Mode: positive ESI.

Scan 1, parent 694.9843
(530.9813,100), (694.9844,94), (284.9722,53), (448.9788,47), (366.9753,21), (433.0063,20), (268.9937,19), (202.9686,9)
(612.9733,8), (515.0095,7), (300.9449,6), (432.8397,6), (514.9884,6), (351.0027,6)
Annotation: Reads as salt cluster ion (C14H24O18PNa8+). RT = 0.4 min

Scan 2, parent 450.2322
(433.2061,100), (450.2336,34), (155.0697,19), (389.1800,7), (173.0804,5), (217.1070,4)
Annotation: [M+NH4]+ of C20H32O10, probably 1,4,7,14,17,20-hexaoxacyclohexacosane-8,13,21,26-tetrone, O=C1CCCCC(=O)OCCOCCOC(=O)CCCCC(=O)OCCOCCO1. Likely class: Carboxylic acids and derivatives. RT = 0.4 min.
Chance of each structure for C20H32O10 [M+NH4]+: 1,4,7,14,17,20-hexaoxacyclohexacosane-8,13,21,26-tetrone, O=C1CCCCC(=O)OCCOCCOC(=O)CCCCC(=O)OCCOCCO1 74%; none of these 26%
Annotated peaks: 450.2336: precursor; 433.2061: C20H33O10+ (loss of NH3); 389.1800: C18H29O9+ (loss of C2H7NO); 217.1070: C10H17O5+; 173.0804: C8H13O4+; 155.0697: C8H11O3+

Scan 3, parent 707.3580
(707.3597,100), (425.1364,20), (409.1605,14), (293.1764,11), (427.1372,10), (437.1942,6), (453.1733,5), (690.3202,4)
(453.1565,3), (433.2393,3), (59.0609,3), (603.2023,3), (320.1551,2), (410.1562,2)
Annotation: Tentative composition C32H55N2O15+. Another ion of the same compound would help confirm this. RT = 0.5 min.
Annotated peaks: 707.3597: precursor; 453.1733: C17H29N2O12+; 453.1565: C13H29N2O15+; 433.2393: C16H37N2O11+; 409.1605: C16H27NO11+•; 320.1551: C25H20+•; 293.1764: C17H25O4+; 59.0609: C2H7N2+

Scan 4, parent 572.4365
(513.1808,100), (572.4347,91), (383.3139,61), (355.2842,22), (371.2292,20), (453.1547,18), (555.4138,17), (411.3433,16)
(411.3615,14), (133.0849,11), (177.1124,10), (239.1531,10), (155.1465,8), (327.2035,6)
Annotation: Tentative composition C28H62NO10+. The call may need more than this one scan. RT = 0.6 min

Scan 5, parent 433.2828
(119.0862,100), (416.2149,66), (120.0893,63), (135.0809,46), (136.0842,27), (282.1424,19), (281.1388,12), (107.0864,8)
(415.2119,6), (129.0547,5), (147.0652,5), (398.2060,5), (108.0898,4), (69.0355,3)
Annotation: By mass alone: 135.0809 C9H11O+, 119.0862 C9H11+, 107.0864 C8H11+. No formula scored well. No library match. RT = 0.6 min

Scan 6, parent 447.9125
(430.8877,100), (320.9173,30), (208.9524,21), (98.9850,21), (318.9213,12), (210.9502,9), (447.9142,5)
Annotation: Reads as inorganic or metal-containing ion. RT = 0.8 min

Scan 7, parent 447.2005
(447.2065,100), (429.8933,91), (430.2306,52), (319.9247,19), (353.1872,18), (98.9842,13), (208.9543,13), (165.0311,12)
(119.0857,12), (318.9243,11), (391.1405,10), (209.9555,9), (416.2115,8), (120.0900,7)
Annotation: Precursor loses C4H8 to 391.1405. By mass alone: 119.0857 C9H11+. No formula scored well. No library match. RT = 0.9 min

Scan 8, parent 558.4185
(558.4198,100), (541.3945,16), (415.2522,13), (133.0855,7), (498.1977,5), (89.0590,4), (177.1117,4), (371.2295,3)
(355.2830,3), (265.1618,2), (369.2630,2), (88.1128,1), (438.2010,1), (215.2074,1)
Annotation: Tentatively CCCCCCCCCOCCOCCOCCOCCOCCOCCOCCOCCOCCO (C27H56O10, [M+NH4]+). RT = 0.9 min.
Chance of each structure for C27H56O10 [M+NH4]+: CCCCCCCCCOCCOCCOCCOCCOCCOCCOCCOCCOCCO 53%; none of these 47%
Annotated peaks: 558.4198: precursor; 541.3945: C27H57O10+ (loss of NH3); 371.2295: C16H35O9+ (loss of C11H25NO); 177.1117: C8H17O4+; 133.0855: C6H13O3+; 89.0590: C4H9O2+

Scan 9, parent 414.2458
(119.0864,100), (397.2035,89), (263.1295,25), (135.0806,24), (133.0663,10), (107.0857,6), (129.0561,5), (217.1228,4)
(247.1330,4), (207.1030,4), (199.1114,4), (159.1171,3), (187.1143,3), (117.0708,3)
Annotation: By mass alone: 119.0864 C9H11+, 107.0857 C8H11+. No formula scored well. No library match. RT = 0.9 min

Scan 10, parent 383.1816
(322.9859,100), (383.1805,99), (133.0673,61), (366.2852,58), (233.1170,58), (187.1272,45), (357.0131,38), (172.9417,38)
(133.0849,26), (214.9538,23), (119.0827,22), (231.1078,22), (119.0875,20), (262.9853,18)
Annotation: No formula scored well. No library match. RT = 1.0 min

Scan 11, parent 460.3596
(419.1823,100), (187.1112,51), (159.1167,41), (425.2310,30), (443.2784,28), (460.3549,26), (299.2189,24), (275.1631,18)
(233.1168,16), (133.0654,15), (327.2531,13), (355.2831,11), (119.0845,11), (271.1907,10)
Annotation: Tentative composition C23H51NNaO6+. Another ion of the same compound would help confirm this. RT = 1.2 min

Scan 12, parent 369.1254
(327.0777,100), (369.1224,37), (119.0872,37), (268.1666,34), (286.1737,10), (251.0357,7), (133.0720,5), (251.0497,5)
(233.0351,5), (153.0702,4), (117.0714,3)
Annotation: Likely 2-Isopropylphenyl diphenyl phosphate, CC(C)c1ccccc1OP(=O)(Oc1ccccc1)Oc1ccccc1 or a close isomer (C21H21O4P, [M+H]+). RT = 1.4 min.
Chance of each structure for C21H21O4P [M+H]+: 2-Isopropylphenyl diphenyl phosphate, CC(C)c1ccccc1OP(=O)(Oc1ccccc1)Oc1ccccc1 50%; diphenyl (4-propan-2-ylphenyl) phosphate, CC(C)c1ccc(OP(=O)(Oc2ccccc2)Oc2ccccc2)cc1 19%; diphenyl (3-propan-2-ylphenyl) phosphate, CC(C)c1cccc(OP(=O)(Oc2ccccc2)Oc2ccccc2)c1 10%; phenyl [4-(4-propan-2-ylphenyl)phenyl] hydrogen phosphate, CC(C)c1ccc(-c2ccc(OP(=O)(O)Oc3ccccc3)cc2)cc1 4%; none of these 17%
Annotated peaks: 369.1224: precursor; 327.0777: C18H16O4P+ (loss of C3H6)

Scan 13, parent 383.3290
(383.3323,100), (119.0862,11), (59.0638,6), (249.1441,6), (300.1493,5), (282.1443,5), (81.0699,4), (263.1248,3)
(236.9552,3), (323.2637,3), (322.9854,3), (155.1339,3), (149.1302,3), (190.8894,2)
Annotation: By mass alone: 119.0862 C9H11+, 81.0699 C6H9+. No formula scored well. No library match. RT = 1.5 min

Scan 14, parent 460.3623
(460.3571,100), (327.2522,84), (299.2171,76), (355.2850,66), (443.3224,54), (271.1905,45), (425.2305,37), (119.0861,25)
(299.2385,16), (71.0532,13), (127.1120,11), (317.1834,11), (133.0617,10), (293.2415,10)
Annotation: By mass alone: 119.0861 C9H11+. No formula scored well. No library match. RT = 1.5 min

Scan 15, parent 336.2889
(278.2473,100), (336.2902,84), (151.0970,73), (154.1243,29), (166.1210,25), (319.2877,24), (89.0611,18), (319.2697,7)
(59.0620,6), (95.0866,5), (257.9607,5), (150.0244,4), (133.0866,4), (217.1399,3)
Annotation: Tentative composition C21H38NO2+. RT = 1.8 min

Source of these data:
Species: Homo sapiens
Study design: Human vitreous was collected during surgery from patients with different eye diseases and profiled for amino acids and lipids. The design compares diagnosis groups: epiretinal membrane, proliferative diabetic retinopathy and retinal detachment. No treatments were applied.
Clinical group: proliferative diabetic retinopathy
Method: positive mode
Material: vitreous body
Title: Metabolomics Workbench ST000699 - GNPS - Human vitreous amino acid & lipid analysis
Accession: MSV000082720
